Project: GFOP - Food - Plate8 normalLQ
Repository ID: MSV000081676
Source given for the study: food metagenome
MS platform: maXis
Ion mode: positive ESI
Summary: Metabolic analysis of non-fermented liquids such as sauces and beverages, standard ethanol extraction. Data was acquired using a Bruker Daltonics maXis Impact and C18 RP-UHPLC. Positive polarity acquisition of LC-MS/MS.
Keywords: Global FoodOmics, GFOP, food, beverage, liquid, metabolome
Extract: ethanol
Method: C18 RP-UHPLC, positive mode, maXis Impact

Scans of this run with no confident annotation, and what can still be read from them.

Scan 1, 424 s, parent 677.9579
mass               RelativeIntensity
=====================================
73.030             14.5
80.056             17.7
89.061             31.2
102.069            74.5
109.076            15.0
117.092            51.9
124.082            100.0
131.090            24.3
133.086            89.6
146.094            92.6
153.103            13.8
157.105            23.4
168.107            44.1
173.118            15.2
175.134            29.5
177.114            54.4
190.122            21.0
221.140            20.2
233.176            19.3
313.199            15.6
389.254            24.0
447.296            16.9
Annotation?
By mass alone: 173.118 C9H17O3+, 153.103 C8H13N2O+, 109.076 C6H9N2+.

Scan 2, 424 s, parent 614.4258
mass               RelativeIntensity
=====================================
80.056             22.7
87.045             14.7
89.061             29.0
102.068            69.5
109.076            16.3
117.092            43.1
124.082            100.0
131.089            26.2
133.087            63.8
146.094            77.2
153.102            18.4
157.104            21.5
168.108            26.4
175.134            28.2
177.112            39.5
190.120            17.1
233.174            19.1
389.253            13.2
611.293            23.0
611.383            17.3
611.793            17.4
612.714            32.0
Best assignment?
By mass alone: 153.102 C8H13N2O+, 109.076 C6H9N2+.

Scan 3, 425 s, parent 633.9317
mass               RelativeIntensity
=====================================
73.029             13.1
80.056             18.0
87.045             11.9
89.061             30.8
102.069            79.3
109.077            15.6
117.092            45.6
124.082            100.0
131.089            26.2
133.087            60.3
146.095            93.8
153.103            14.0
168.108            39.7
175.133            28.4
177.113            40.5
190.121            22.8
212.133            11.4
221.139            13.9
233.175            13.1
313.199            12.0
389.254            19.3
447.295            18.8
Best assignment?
By mass alone: 153.103 C8H13N2O+.

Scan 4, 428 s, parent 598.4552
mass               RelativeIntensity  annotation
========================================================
80.056             13.2
89.060             21.6               C4H9O2+
99.081             23.3               C6H11O+
102.068            60.0
115.076            22.1
117.092            30.7               C6H13O2+
124.081            81.8
133.087            34.6
146.094            74.8
157.123            100.0              C9H17O2+
168.109            33.7
175.133            16.6               C9H19O3+
177.112            25.5
190.121            26.3
212.134            11.5
215.164            13.9               C12H23O3+
233.174            12.5               C12H25O4+
285.011            14.9
389.253            16.1
447.295            15.8
596.033            13.3
596.371            10.7
Identity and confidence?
C30H64NO10+; most likely C30H60O10 as [M+NH4]+. No structure assigned. Class: Organooxygen compounds. A better scan would help confirm this.
Ranked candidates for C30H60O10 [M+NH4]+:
C=CCOCC(C)OCC(C)OCC(C)OCC(C)OCC(C)OCC(C)OCC(C)OCC(C)OCC(C)O (in silico): 13%
C=CCOC(C)COC(C)COC(C)COC(C)COC(C)COC(C)COC(C)COC(C)COC(C)CO (in silico): 3%
1,5,9,13,17,21,25,29,33,37-decaoxacyclotetracontane, C1COCCCOCCCOCCCOCCCOCCCOCCCOCCCOCCCOCCCOC1: 3%
none of these: 81%

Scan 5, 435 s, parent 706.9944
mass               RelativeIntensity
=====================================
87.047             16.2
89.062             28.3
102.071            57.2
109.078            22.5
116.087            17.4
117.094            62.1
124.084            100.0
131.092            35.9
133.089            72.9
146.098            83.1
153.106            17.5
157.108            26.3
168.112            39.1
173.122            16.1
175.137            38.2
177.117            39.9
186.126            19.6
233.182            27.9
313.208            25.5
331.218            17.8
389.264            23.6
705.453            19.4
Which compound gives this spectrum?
No annotation.

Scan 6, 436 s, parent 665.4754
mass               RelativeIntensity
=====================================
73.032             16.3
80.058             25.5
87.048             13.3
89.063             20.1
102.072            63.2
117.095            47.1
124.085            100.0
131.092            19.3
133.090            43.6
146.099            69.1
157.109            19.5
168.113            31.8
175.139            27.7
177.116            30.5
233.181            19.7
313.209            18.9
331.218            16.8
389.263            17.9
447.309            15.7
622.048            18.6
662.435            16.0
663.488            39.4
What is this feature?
By mass alone: 168.113 C8H14N3O+, 157.109 C6H13N4O+.

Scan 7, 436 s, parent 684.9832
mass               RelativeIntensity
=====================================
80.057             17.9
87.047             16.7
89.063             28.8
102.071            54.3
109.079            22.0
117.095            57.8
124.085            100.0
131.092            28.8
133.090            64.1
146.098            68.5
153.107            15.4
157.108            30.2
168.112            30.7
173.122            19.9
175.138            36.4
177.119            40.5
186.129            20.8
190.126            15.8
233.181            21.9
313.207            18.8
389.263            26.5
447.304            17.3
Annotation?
By mass alone: 157.108 C6H13N4O+.

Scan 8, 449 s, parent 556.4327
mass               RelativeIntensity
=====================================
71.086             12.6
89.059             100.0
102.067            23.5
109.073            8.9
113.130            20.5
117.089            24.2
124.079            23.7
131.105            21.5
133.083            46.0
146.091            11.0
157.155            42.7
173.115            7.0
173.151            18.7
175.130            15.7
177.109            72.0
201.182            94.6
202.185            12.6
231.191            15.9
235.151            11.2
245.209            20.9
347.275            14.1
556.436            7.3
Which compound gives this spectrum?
By mass alone: 102.067 C3H8N3O+, 71.086 C5H11+.
